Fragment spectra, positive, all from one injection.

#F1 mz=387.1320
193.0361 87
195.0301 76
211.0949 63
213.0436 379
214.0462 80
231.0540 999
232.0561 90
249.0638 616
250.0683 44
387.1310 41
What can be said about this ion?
Ranked ion formulas (unconfirmed): C18H19N4O6+ (100% of fragment height). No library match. Eluted at 3.4 min.

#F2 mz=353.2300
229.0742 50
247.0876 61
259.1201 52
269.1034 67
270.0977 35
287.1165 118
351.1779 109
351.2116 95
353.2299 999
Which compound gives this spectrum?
Best ion formula, uncertain: C18H34NaO5+. Eluted at 5.1 min.

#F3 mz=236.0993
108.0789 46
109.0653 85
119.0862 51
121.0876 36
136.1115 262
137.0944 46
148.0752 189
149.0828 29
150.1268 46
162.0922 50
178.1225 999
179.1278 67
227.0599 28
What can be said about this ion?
Small ions: 109.0653 C7H9O+. Formula: undetermined. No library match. Eluted at 5.4 min.

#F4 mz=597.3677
126.0914 26
138.0920 15
180.1016 999 C10H14NO2+
181.1046 106
305.1866 100 C17H25N2O3+
306.1911 23
Best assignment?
[M+H]+ of C33H48N4O6, probably Stercobilinogen, CCC1C(=O)NC(Cc2[nH]c(Cc3[nH]c(CC4NC(=O)C(C)C4CC)c(C)c3CCC(=O)O)c(CCC(=O)O)c2C)C1C. Likely class: Tetrapyrroles and derivatives. Eluted at 5.8 min.
Structure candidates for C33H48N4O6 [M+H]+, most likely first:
- Stercobilinogen, CCC1C(=O)NC(Cc2[nH]c(Cc3[nH]c(CC4NC(=O)C(C)C4CC)c(C)c3CCC(=O)O)c(CCC(=O)O)c2C)C1C (72%)
- not listed (28%)

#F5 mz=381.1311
149.0616 26
151.1114 27 C10H15O+
165.0904 144 C10H13O2+
381.1314 999 precursor
What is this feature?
Best ion formula, uncertain: C20H22NaO6+. Eluted at 6.5 min.
Structure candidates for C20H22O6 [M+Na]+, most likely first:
- COc1cc(C=CC(=O)OCCc2ccc(OC)c(OC)c2)ccc1O (26%)
- COC1=C(O)C=CC(C=CCOC(=O)C=Cc2ccc(O)c(OC)c2)C1 (3%)
- not listed (71%)

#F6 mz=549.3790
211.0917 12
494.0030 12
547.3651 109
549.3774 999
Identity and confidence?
Best ion formula, uncertain: C32H53O7+. Eluted at 9.2 min.

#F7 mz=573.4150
125.0801 89
126.0666 109
159.1152 58
315.1530 76
317.1740 999 C17H26NaO4+
318.1740 183
319.1874 121 C17H28NaO4+
571.4143 60
571.4482 120
573.4144 241 precursor
Identity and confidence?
C33H58NaO6+; most likely C33H58O6 as [M+Na]+. No structure assigned. Eluted at 10.1 min.

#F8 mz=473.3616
191.1035 216 C10H16NaO2+
411.3694 44
471.3753 43
473.3599 999 precursor
Best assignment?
Best ion formula, uncertain: C28H50NaO4+. Eluted at 10.2 min.

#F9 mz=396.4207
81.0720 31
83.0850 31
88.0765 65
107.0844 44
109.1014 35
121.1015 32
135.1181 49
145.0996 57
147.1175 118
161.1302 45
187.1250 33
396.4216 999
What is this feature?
Best ion formula, uncertain: C26H54NO+. Eluted at 11.5 min.

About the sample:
Organism or sample type: Homo sapiens
Acquired on: maXis
Study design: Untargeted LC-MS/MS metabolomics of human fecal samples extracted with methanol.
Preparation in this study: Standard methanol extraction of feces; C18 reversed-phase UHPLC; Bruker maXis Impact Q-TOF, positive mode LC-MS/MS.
Sample: material: feces; extract: methanol; method: C18 RP-UHPLC, positive mode, maXis Impact
Data set: DDW fecal samples
Repository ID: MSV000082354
